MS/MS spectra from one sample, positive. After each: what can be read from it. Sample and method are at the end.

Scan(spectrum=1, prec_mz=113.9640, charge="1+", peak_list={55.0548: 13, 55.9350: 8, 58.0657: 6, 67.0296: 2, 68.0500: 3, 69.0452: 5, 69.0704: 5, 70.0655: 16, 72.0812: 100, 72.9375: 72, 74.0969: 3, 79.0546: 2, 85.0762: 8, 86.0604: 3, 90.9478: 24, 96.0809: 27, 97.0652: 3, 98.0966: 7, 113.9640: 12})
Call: Probably not a sample metabolite as such: iron adduct ion, FeC2H4NO+. A better scan would help confirm this. Estimated probability 0.95. Retention time: 0.1 min.

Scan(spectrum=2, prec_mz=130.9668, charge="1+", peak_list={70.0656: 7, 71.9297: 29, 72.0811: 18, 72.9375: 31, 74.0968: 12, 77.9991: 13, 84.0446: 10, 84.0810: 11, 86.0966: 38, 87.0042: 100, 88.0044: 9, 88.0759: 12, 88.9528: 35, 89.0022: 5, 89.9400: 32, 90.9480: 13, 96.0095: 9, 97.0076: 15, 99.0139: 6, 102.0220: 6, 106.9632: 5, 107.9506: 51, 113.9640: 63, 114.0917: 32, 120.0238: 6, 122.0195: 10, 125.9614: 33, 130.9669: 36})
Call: Probably not a sample metabolite as such: iron adduct ion, FeC2H5NO2+. Estimated probability 0.97. Retention time: 0.1 min.

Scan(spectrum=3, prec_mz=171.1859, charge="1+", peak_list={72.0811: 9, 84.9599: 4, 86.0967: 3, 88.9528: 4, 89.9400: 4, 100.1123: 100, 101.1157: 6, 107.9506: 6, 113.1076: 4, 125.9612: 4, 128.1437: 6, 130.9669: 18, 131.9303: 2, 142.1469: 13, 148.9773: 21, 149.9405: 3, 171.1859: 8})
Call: Ion C10H23N2+, likely [M+H]+ of C10H22N2; structure open. Estimated probability 0.87. Retention time: 0.1 min.
Fragment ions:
  171.1859 precursor
  128.1437 C8H18N+
  113.1076 C6H13N2+
  100.1123 C6H14N+
  72.0811 C4H10N+
Candidates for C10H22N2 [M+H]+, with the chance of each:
  N,N,N',N'-tetraethylethene-1,2-diamine, CCN(C=CN(CC)CC)CC (0.17)
  something else (0.83)

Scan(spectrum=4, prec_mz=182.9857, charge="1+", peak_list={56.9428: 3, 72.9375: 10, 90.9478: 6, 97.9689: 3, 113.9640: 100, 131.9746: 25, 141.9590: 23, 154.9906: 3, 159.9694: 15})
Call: Likely inorganic or metal-containing ion. Estimated probability 0.80. Retention time: 0.1 min.

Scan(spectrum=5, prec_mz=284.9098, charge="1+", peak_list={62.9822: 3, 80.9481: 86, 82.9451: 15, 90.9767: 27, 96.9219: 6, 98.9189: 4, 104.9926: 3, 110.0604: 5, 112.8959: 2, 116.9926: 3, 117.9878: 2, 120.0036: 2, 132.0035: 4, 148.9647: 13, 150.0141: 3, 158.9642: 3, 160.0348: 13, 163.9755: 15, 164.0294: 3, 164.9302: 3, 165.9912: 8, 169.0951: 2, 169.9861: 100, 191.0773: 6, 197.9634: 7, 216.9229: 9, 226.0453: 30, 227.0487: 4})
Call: Probably not a sample metabolite as such: salt cluster ion, C3H3O6ClNa5+. A better scan would help confirm this. Estimated probability 0.69. Retention time: 0.3 min.

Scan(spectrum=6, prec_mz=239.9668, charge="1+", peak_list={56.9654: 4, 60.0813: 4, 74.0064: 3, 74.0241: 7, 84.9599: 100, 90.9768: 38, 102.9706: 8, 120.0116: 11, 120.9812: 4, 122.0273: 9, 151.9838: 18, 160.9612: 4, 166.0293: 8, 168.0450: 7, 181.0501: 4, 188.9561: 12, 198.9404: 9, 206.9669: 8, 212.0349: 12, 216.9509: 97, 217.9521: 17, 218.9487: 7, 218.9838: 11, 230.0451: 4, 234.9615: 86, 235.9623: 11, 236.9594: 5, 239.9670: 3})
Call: Likely inorganic or metal-containing ion. Estimated probability 0.80. Retention time: 0.2 min.

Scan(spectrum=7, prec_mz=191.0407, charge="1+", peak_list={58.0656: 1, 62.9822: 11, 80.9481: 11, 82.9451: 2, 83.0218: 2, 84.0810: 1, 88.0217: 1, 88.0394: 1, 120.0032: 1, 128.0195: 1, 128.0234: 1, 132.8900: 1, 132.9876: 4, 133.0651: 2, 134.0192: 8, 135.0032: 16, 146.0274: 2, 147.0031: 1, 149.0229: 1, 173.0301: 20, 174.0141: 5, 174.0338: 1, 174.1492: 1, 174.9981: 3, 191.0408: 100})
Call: Precursor loses NH3 to 174.0141, H2O to 173.0301. No formula scored well. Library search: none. Retention time: 0.3 min.

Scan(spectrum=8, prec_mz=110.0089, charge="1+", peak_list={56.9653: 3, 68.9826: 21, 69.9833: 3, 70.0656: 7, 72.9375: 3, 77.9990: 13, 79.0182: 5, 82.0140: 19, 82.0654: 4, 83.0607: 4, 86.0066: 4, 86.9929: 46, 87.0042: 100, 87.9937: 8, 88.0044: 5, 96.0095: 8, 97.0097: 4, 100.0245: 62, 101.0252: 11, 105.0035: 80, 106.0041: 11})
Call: Probably not a sample metabolite as such: magnesium adduct ion, MgC3H4NO2+. Estimated probability 0.96. Retention time: 0.1 min.

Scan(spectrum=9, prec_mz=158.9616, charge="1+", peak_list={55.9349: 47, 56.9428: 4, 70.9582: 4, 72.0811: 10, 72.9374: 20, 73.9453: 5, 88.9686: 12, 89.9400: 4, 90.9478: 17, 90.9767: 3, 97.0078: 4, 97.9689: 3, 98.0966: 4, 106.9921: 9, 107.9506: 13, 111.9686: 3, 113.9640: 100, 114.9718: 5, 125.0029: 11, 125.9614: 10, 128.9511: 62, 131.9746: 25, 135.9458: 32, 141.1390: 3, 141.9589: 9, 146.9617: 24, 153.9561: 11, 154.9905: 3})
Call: Likely inorganic or metal-containing ion. Estimated probability 0.80. Retention time: 0.1 min.

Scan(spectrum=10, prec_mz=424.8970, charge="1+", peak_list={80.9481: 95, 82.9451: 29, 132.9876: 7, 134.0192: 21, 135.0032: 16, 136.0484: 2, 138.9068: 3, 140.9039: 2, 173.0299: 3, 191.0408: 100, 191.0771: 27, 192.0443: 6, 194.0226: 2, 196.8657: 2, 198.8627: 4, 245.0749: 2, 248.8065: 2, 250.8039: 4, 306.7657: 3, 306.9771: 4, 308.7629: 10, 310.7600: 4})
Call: Likely inorganic or metal-containing ion. A better scan would help confirm this. Estimated probability 0.78. Retention time: 0.2 min.

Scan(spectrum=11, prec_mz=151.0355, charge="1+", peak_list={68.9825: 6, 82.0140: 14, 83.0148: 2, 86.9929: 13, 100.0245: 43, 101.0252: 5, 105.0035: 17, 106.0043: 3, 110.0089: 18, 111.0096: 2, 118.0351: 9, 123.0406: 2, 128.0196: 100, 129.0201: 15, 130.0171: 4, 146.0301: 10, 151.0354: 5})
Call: Probably not a sample metabolite as such: magnesium adduct ion, MgC5H7N2O2+. Estimated probability 0.79. Retention time: 0.1 min.

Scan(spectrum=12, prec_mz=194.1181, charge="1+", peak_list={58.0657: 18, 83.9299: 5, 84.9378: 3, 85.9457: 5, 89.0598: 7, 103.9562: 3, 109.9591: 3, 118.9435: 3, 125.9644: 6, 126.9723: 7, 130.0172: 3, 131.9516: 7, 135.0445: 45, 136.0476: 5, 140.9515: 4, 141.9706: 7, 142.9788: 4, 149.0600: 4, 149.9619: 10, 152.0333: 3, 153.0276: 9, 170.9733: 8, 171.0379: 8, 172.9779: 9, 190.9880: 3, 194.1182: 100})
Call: Best ion formula, uncertain: C11H16NO2+. Retention time: 0.0 min.

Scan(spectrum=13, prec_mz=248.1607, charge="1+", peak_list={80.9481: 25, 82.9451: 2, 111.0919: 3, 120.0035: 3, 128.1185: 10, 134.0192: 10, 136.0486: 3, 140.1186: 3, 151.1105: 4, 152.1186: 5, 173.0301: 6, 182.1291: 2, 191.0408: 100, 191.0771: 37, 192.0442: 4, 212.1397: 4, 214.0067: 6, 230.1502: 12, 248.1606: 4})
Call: Precursor loses H2O to 230.1502. Low-mass fragments fit 128.1185 C6H14N3+. No formula scored well. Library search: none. Retention time: 0.2 min.

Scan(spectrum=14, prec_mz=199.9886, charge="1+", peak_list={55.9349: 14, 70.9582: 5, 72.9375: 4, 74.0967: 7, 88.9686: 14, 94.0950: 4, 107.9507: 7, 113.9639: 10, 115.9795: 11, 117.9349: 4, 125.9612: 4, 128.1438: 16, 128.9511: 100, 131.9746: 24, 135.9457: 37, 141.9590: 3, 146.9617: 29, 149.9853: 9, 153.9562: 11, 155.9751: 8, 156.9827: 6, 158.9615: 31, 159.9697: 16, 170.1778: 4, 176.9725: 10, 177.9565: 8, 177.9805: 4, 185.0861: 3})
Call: Likely inorganic or metal-containing ion. Estimated probability 0.80. Retention time: 0.1 min.

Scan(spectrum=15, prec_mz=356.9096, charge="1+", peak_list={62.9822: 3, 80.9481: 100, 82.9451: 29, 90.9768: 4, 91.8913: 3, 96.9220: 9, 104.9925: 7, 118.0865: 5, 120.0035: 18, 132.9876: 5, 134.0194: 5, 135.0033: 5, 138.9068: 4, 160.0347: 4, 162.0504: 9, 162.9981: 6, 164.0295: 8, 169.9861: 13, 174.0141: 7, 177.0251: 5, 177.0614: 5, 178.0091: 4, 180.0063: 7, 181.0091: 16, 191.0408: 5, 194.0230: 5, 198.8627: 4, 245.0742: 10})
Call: Likely inorganic or metal-containing ion. A better scan would help confirm this. Estimated probability 0.78. Retention time: 0.3 min.

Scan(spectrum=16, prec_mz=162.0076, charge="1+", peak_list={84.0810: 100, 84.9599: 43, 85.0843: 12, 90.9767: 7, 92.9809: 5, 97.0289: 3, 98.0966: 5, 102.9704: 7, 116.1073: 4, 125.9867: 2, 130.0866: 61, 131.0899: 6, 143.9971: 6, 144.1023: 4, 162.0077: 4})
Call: Probably not a sample metabolite as such: calcium adduct ion, CaC3H8NO4+. Estimated probability 0.68. Retention time: 0.2 min.

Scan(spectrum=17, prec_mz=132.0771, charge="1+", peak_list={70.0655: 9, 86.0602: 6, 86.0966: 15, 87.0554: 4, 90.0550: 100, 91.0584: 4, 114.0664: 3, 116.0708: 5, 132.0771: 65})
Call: Likely Creatine, CN(CC(=O)O)C(=N)N (C4H9N3O2, [M+H]+). Likely class: Carboxylic acids and derivatives. Estimated probability 0.89. Retention time: 0.3 min.
Fragment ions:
  132.0771 precursor
  90.0550 C3H8NO2+
Candidates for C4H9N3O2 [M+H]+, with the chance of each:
  Creatine, CN(CC(=O)O)C(=N)N (0.89)
  something else (0.11)

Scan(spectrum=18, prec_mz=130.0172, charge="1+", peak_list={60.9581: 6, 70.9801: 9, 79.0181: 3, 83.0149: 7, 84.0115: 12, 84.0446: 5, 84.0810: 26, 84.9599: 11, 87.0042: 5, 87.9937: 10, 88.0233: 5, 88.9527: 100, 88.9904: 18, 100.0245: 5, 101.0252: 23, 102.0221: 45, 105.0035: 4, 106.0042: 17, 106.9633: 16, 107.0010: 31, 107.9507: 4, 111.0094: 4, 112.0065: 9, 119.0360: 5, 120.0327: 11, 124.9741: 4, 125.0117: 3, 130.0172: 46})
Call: Precursor loses CO to 102.0221, C2H7N to 84.9599, CH2O2 to 84.0115. No formula scored well. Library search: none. Retention time: 0.2 min.

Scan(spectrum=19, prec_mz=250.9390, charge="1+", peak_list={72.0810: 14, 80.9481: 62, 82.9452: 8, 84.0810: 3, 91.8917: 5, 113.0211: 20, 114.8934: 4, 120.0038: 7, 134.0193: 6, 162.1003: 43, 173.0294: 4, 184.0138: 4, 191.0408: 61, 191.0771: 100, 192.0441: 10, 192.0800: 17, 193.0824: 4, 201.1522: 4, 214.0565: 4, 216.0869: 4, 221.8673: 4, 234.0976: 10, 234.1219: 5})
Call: Likely inorganic or metal-containing ion. A better scan would help confirm this. Estimated probability 0.78. Retention time: 0.2 min.

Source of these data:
Organism: Homo sapiens
MS platform: Q Exactive
Material: serum
Project: U19 T1000 Serum Untargeted Metabolomics
MassIVE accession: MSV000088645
